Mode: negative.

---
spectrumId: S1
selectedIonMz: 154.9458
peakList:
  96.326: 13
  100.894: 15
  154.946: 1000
Ion formula probably C7HCl2-. Possibly formed in the source. RT 3.1 min. Energy setting: 30.

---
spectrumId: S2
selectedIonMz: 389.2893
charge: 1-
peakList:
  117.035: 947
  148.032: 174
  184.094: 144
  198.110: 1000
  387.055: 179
Ion formula probably C21H41O6-. This scan alone may not settle the call. Some main peaks are unassigned, so the spectrum may be mixed. RT 3.1 min. Energy setting: 30.

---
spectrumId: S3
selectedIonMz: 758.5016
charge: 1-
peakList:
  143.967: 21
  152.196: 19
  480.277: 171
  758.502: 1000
Ion formula probably C44H72NO7S-. This scan alone may not settle the call. RT 3.1 min. Energy setting: 30.
Assigned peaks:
480.277 C26H42NO5S-
758.502 precursor
Structure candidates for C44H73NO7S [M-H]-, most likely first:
CCC=CCC=CCC=CCCCCCCCC(=O)OC1CCC2(C)C(CCC3C2CC(O)C2(C)C(C(C)CCC(=O)NCCS(=O)(=O)O)CCC32)C1 (0.28)
something else (0.72)

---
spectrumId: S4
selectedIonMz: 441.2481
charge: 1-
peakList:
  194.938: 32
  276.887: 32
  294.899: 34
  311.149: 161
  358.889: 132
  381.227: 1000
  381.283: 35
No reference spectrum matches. Formula candidates: C24H33N4O4-, score 0.17. Neutral losses: C2H4O2 to 381.227. RT 3.1 min. Energy setting: 30.

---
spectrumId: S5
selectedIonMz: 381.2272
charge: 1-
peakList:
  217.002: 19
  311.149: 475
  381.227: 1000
Ion formula probably C21H33O6-. Another ion of the same compound would help confirm this. RT 3.2 min. Energy setting: 30.
Assigned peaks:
311.149 C16H23O6- (loss of C5H10)
381.227 precursor

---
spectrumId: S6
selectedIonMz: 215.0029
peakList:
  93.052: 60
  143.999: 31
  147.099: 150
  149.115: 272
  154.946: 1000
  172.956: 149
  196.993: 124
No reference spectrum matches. Formula candidates: C10H9Cl2O-, score 0.78. If right, neutral C10H10Cl2O, [M-H]-. Under C10H9Cl2O-: fragment formulas: 196.993 C10H7Cl2-, 172.956 C7H3Cl2O-. The spectrum may be mixed. RT 3.2 min. Energy setting: 30.

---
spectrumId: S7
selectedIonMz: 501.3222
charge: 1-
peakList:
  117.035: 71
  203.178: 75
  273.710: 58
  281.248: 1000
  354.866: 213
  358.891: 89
Ion formula probably C30H45O6-. This scan alone may not settle the call. RT 3.2 min. Energy setting: 30.
Assigned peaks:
117.035 C8H5O-
203.178 C15H23-
281.248 C18H33O2-

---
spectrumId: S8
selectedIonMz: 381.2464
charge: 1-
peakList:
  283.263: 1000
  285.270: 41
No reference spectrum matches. Formula candidates: C22H37O3S-, score 0.12. RT 3.2 min. Energy setting: 30.

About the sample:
Organism or sample type: Homo sapiens
MS platform: Thermo Q Exactive Plus Orbitrap
Time: time point 6
Method: CSH, negative mode
Material: jejunum lumen supernatant
Sample metadata: factor: Time point 6
Title: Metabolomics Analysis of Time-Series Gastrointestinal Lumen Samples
